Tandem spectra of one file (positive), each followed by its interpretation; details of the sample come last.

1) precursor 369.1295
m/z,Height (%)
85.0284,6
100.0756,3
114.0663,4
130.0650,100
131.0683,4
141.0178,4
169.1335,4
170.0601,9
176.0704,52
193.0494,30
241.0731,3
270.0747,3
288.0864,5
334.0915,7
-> Likely formula C16H17NO8 ([M+NH4]+, ion C16H21N2O8+). Elutes at 143 s.
Ranked candidates for C16H17NO8 [M+NH4]+: O=C(O)Cc1cn(C2OC(C(=O)O)C(O)C(O)C2O)c2ccccc12 (in silico) (11%); none of these (89%)

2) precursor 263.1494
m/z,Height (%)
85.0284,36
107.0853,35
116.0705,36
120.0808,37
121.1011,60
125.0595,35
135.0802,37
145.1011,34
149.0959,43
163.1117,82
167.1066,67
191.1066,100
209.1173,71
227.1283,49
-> Precursor loses 2 H2O to 227.1283, 3 H2O to 209.1173. Fragments with one fitting formula: 120.0808 C8H10N+, 116.0705 C5H10NO2+, 85.0284 C4H5O2+. Possible markers: 120.0808 (phenylalanine immonium). Elutes at 146 s.

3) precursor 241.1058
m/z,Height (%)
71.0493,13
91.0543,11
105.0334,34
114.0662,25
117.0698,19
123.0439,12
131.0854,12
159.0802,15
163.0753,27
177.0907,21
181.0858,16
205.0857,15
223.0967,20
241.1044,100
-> Precursor loses 2 H2O to 205.0857, C2H4O2 to 181.0858, CH2O2 + H2O to 177.0907. Fragments with one fitting formula: 131.0854 C10H11+, 123.0439 C7H7O2+, 117.0698 C9H9+, 114.0662 C4H8N3O+, 71.0493 C4H7O+. Elutes at 144 s.

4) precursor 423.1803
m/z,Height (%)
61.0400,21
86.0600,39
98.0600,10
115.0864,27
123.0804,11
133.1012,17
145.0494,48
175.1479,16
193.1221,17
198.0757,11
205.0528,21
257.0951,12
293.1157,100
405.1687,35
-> Assigned ions: 405.1687 C17H29N2O7S+, 293.1157 C11H21N2O5S+, 205.0528 C8H13O4S+, 145.0494 C6H9O4+, 115.0864 C5H11N2O+, 86.0600 C4H8NO+. [M+H]+ of C17H30N2O8S; best candidate, uncertain: CC(C)(CO)C(O)C(=O)NCCC(=O)NCCSC(=O)CC(O)CCC(=O)O. Elutes at 144 s.
Ranked candidates for C17H30N2O8S [M+H]+: CC(C)(CO)C(O)C(=O)NCCC(=O)NCCSC(=O)CC(O)CCC(=O)O (64%); none of these (36%)

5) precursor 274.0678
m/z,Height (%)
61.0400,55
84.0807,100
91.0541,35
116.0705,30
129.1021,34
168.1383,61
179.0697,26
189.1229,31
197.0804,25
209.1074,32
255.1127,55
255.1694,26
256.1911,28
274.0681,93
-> Assigned ions: 91.0541 C7H7+, 84.0807 C5H10N+. Best ion formula, uncertain: C12H13NNaO5+. Elutes at 143 s.

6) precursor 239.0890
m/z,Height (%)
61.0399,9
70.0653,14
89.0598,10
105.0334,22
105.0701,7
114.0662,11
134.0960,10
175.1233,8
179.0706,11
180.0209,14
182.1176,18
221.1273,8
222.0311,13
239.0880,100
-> Fragments with one fitting formula: 134.0960 C9H12N+, 114.0662 C4H8N3O+, 89.0598 C4H9O2+, 70.0653 C4H8N+. Possible markers: 89.0598 (polyethylene glycol unit), 70.0653 (proline immonium). Elutes at 145 s.

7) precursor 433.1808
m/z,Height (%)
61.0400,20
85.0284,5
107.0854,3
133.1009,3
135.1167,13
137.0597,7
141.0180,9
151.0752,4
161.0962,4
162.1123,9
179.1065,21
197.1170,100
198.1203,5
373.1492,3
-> Best ion formula, uncertain: C18H29N2O10+. A better scan would help confirm this. Elutes at 145 s.

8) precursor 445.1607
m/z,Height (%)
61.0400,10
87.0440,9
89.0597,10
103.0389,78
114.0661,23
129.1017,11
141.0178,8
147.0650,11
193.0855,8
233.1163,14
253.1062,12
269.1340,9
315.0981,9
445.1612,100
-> [M+Na]+ of C17H30N2O8S; best candidate, uncertain: CC(C)(CO)C(O)C(=O)NCCC(=O)NCCSC(=O)CC(O)CCC(=O)O. This ion alone may not settle the call. Elutes at 145 s.

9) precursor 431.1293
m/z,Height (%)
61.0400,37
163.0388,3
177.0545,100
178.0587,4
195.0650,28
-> Tentative formulas, best first: C17H23N2O11+, score 0.67. Top candidate: [M+H]+ of C17H22N2O11. Under C17H23N2O11+: peaks explained: 195.0650 C10H11O4+, 177.0545 C10H9O3+. Elutes at 142 s.

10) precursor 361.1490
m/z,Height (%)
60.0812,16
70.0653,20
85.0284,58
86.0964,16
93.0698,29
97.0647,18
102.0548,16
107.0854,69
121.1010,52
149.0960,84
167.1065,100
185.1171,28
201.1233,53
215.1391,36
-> Precursor loses C6H8O6 to 185.1171. Fragments with one fitting formula: 149.0960 C10H13O+, 121.1010 C9H13+, 107.0854 C8H11+, 93.0698 C7H9+, 85.0284 C4H5O2+. Possible markers: 85.0284 (the acylcarnitine marker). Elutes at 146 s.

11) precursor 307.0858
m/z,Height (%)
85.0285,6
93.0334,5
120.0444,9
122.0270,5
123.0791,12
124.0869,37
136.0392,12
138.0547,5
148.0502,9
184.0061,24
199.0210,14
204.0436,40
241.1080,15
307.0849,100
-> [M+H]+ of C13H14N4O3S; best candidate, uncertain: Cc1cc(C)nc(NS(=O)(=O)c2ccc(NC=O)cc2)n1. Elutes at 142 s.
Ranked candidates for C13H14N4O3S [M+H]+: Cc1cc(C)nc(NS(=O)(=O)c2ccc(NC=O)cc2)n1 (70%); none of these (30%)

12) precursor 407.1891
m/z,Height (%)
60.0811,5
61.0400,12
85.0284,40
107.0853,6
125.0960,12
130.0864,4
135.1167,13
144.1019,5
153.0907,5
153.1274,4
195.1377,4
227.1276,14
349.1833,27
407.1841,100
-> Fragments with one fitting formula: 144.1019 C7H14NO2+, 135.1167 C10H15+, 125.0960 C8H13O+, 107.0853 C8H11+, 85.0284 C4H5O2+. Possible markers: 85.0284 (the acylcarnitine marker). Elutes at 145 s.

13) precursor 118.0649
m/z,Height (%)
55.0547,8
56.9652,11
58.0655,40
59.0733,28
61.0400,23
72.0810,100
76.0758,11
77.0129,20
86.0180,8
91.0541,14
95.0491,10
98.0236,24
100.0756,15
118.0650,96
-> Best ion formula, uncertain: C8H8N+. May be an in-source fragment. Elutes at 143 s.

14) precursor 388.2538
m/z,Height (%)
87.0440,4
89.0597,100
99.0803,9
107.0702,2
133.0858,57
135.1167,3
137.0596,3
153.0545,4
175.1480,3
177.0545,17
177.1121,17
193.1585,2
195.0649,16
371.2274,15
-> [M+NH4]+ of C16H34O9, probably Octaethylene glycol, OCCOCCOCCOCCOCCOCCOCCOCCO. Likely class: Organooxygen compounds. Elutes at 146 s.
Ranked candidates for C16H34O9 [M+NH4]+: Octaethylene glycol, OCCOCCOCCOCCOCCOCCOCCOCCO (89%); none of these (11%)

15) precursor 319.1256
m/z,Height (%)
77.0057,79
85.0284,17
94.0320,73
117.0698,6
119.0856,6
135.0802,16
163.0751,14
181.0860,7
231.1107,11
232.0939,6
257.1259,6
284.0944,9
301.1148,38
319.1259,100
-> Peaks explained: 301.1148 C14H18N2NaO4+, 85.0284 C4H5O2+. Likely formula C14H20N2O5 ([M+Na]+, ion C14H20N2NaO5+). Elutes at 146 s.

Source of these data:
Species: Homo sapiens
Mass spectrometer: Q Exactive
Study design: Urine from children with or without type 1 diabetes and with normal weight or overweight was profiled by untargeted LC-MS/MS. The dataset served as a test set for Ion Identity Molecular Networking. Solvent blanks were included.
Material: urine
Clinical group: no diabetes, overweight
Method: C18 RP-UHPLC, positive mode, Q Exactive
Dataset: IIN - Seed Urine Data
